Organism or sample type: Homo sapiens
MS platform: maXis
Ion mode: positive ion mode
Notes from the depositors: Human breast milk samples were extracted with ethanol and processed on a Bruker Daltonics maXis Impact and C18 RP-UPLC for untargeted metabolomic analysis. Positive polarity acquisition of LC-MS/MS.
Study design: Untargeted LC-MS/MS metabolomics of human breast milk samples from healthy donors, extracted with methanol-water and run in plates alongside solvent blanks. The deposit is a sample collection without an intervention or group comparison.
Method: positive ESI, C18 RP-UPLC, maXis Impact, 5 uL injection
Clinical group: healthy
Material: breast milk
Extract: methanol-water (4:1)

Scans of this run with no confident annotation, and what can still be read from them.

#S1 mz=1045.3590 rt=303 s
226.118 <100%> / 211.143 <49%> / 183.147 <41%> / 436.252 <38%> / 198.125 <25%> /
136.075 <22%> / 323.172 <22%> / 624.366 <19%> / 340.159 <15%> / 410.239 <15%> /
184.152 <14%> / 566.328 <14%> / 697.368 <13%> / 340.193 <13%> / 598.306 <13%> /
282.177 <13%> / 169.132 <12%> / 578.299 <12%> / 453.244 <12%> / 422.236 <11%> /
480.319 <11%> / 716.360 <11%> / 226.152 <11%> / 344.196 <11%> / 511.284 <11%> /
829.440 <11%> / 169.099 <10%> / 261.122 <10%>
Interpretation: Unknown.

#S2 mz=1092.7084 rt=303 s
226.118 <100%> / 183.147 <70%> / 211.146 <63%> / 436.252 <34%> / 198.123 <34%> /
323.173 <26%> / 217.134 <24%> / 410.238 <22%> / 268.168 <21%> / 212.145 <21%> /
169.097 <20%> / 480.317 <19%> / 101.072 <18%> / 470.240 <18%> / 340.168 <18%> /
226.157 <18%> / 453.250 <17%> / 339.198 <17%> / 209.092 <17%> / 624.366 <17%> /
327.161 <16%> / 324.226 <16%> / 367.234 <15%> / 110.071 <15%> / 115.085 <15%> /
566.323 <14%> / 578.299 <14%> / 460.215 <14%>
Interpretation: By mass alone: 169.097 C8H13N2O2+, 110.071 C5H8N3+.

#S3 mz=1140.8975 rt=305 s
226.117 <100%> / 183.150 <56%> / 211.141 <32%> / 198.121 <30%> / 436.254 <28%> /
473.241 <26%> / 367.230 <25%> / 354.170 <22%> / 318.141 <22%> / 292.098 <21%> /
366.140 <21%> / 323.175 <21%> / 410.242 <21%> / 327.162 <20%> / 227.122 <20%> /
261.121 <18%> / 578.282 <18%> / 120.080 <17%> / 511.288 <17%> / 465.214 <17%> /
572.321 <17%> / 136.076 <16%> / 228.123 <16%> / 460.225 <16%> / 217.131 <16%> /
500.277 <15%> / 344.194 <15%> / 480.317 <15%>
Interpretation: By mass alone: 136.076 C8H10NO+, 120.080 C8H10N+.

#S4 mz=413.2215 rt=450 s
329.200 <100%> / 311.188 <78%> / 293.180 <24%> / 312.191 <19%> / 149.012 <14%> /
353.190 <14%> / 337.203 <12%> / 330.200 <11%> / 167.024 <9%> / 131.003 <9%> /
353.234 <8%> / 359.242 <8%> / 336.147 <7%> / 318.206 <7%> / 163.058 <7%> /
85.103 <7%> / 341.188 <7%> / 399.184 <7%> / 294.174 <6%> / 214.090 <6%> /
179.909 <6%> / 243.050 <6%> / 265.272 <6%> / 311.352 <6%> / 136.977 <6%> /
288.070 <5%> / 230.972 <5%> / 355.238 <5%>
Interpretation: Formula candidates: C19H33N4O4S+, score 0.10.
